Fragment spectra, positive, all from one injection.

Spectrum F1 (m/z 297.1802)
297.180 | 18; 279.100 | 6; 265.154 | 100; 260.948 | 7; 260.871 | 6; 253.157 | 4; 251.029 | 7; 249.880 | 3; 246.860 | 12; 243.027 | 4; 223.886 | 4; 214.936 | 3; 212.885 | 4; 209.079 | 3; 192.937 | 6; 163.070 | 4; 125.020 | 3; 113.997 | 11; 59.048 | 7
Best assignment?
Neutral losses: CH4O to 265.154. Retention time: 6.5 min.

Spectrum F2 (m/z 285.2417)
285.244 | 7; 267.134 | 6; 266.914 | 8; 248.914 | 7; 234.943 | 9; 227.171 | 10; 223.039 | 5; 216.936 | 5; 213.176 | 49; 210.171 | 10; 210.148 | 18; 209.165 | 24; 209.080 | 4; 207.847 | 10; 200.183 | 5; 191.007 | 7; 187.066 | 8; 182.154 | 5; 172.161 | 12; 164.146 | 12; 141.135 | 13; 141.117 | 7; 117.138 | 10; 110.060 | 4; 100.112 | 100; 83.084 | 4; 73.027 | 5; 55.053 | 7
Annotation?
Not annotated. Retention time: 6.8 min.

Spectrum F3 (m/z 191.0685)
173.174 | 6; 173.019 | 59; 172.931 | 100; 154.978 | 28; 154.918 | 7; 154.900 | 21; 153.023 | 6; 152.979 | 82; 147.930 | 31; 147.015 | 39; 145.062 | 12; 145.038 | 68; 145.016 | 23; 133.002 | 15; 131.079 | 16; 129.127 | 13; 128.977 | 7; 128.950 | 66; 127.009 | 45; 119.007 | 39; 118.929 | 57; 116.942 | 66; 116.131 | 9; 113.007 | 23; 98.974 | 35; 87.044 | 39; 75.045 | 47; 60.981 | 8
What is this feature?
Neutral losses: CH2O2 to 145.062. Retention time: 7.0 min.

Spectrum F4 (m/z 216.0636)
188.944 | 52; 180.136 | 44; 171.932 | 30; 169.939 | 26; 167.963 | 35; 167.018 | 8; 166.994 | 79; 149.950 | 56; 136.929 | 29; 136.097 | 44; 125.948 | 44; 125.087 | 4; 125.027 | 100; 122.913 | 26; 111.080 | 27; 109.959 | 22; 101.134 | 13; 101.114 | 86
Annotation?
Tentative composition C10H11NNaO3+. Another ion of the same compound would help confirm this. Much of the strong signal is not assigned to this ion. Retention time: 7.1 min.

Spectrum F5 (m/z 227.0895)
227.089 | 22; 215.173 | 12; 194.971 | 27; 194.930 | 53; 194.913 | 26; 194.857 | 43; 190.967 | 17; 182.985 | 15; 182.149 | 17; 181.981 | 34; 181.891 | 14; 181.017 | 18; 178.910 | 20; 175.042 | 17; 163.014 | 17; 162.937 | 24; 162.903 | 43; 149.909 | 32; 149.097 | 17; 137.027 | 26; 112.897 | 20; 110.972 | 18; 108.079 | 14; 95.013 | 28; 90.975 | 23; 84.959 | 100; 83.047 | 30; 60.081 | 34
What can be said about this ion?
No annotation. Retention time: 7.2 min.

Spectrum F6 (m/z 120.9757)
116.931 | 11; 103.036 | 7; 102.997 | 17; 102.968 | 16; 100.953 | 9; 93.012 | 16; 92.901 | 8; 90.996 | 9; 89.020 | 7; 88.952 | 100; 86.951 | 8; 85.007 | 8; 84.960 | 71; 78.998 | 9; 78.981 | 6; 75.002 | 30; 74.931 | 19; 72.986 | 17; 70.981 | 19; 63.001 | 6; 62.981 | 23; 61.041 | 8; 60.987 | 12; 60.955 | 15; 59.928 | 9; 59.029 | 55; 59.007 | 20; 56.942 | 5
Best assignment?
Reads as inorganic or metal-containing ion. Confidence 0.80. Retention time: 7.4 min.

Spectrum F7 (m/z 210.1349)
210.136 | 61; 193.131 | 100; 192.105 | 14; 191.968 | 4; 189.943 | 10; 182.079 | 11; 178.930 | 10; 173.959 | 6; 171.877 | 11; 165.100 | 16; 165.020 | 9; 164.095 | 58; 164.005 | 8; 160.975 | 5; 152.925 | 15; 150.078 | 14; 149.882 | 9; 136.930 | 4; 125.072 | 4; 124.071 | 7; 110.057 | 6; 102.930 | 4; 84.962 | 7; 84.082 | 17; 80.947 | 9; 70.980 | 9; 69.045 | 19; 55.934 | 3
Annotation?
Main product ions: 84.082 C5H10N+, 69.045 C3H5N2+. Tentatively minoxidil, N=c1nc(N2CCCCC2)cc(N)n1O (C9H15N5O, [M+H]+). Likely class: Organonitrogen compounds. Confidence 0.58. Retention time: 7.4 min.
Possible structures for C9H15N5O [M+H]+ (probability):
minoxidil, N=c1nc(N2CCCCC2)cc(N)n1O: 74%
not listed: 26%

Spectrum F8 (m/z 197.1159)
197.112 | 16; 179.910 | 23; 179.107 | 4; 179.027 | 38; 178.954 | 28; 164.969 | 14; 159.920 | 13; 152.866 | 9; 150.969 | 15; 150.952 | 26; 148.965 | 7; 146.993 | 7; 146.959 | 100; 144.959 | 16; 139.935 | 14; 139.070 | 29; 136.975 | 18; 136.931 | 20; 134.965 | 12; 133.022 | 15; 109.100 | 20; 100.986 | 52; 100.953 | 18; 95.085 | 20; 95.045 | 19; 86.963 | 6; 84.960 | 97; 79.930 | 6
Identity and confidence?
Tentative composition C9H18NaO3+. This spectrum alone may not be enough to confirm it. Much of the strong signal is not assigned to this ion. Retention time: 7.7 min.

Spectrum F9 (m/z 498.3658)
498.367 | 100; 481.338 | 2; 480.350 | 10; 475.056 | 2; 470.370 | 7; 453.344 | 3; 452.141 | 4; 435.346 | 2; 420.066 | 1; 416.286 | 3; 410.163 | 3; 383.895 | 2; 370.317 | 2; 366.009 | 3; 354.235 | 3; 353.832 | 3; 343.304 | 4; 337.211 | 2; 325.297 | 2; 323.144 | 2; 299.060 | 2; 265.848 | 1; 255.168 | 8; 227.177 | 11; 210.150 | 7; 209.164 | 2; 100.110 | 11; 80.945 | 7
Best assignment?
Neutral losses: NH3 to 481.338, CO to 470.370, CH3NO to 453.344. Retention time: 7.8 min.

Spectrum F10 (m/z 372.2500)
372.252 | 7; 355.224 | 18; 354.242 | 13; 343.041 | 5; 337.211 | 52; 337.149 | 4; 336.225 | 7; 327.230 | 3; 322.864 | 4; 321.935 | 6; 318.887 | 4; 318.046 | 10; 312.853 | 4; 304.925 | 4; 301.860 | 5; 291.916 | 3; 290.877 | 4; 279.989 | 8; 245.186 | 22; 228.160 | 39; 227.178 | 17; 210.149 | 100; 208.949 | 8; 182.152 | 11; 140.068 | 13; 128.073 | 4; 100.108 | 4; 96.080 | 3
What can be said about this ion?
Tentative formulas, best first: C18H34N3O5+ (44% of fragment height). If right, neutral C18H33N3O5, [M+H]+. Under C18H34N3O5+: main product ions: 337.211 C18H29N2O4+, 228.160 C12H22NO3+, 210.149 C12H20NO2+. Neutral losses: NH3 to 355.224, H2O + NH3 to 337.211. Retention time: 8.1 min.

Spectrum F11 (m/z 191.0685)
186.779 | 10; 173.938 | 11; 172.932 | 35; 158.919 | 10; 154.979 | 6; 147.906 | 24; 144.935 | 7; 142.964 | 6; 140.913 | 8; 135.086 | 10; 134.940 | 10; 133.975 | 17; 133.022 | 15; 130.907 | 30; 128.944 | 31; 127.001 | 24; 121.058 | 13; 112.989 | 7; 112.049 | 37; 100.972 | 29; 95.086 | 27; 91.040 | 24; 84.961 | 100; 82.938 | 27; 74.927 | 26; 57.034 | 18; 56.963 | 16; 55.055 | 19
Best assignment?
Unknown. Retention time: 8.1 min.

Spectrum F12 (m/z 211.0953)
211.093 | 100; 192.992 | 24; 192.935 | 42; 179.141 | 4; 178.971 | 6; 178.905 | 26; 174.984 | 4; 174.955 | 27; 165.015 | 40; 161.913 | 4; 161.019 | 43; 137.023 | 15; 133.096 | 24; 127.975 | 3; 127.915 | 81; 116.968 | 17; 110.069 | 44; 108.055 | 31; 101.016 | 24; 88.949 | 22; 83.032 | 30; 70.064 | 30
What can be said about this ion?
Unknown. Retention time: 8.2 min.

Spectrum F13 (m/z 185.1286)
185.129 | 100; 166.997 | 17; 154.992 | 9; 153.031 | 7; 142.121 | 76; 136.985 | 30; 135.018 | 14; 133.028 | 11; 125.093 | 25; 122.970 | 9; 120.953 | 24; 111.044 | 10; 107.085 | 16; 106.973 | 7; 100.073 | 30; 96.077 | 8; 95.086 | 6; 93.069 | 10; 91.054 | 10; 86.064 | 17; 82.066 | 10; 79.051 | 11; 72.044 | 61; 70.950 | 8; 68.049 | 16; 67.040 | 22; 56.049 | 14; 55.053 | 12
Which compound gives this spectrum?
Fragment formulas: 107.085 C8H11+, 91.054 C7H7+, 72.044 C3H6NO+, 68.049 C4H6N+, 56.049 C3H6N+, 55.053 C4H7+. Likely formula C9H16N2O2 ([M+H]+, ion C9H17N2O2+). Retention time: 8.3 min.

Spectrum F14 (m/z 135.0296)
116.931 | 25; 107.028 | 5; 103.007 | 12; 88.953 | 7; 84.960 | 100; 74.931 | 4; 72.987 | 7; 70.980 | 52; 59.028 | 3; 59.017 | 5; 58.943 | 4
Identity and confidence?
Reads as inorganic or metal-containing ion. Confidence 0.80. Retention time: 8.4 min.

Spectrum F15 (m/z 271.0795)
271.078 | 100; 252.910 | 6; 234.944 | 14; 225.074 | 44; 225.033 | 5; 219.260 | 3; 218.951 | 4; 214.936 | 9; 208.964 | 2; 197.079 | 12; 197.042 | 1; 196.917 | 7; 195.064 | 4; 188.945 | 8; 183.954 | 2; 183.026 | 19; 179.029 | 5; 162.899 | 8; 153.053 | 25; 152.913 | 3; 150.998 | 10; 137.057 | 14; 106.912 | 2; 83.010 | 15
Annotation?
Tentative composition C10H16NaO7+. Confidence 0.57. Retention time: 8.7 min.

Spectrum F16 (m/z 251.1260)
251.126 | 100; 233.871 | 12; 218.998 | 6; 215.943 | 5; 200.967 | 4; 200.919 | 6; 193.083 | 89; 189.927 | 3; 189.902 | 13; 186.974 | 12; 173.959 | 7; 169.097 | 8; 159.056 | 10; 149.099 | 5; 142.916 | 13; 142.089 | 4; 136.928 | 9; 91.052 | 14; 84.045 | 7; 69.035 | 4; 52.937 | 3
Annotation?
Tentative composition C12H20NaO4+. Confidence 0.80. Retention time: 8.7 min.

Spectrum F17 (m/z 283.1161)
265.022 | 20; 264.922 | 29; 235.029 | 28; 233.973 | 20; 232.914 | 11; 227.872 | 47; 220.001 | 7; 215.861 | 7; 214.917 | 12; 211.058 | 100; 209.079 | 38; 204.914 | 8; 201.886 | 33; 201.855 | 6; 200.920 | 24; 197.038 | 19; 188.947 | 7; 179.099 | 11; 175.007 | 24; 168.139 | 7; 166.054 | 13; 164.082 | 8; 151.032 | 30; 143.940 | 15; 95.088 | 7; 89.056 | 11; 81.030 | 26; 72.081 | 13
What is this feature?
Fragment formulas: 211.058 C8H12NaO5+, 209.079 C9H14NaO4+, 81.030 C3H6NaO+. Tentative composition C12H20NaO6+. Much of the strong signal is not assigned to this ion. Retention time: 8.8 min.

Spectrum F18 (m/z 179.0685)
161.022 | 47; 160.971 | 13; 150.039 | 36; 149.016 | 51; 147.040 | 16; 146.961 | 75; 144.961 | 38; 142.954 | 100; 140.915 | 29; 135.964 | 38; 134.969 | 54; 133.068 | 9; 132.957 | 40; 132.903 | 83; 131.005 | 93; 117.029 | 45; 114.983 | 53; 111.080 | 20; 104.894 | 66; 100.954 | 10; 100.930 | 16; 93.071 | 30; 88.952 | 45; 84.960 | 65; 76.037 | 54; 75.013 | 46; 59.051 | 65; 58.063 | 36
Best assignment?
Tentative composition C8H12NaO3+. Another ion of the same compound would help confirm this. Much of the strong signal is not assigned to this ion. Retention time: 8.9 min.

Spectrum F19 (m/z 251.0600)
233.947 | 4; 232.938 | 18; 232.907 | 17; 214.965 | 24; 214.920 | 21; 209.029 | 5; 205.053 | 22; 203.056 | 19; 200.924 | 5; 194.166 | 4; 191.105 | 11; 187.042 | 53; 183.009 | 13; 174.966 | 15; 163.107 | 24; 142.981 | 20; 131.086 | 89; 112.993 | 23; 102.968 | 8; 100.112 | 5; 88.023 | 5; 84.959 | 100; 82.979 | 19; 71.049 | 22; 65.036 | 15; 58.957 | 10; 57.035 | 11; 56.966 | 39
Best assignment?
Neutral losses: CH2O2 to 205.053, CH4S to 203.056. Retention time: 9.2 min.

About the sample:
Species: Mus musculus
Acquired on: 6545 Q-TOF LC/MS
Latitude and longitude as deposited: 40.00 N, 83.02 W
Extract: chloroform-methanol-water (1:3:1)
Treatment: sham
Health: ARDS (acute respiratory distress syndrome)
Material: bronchoalveolar lavage fluid
Data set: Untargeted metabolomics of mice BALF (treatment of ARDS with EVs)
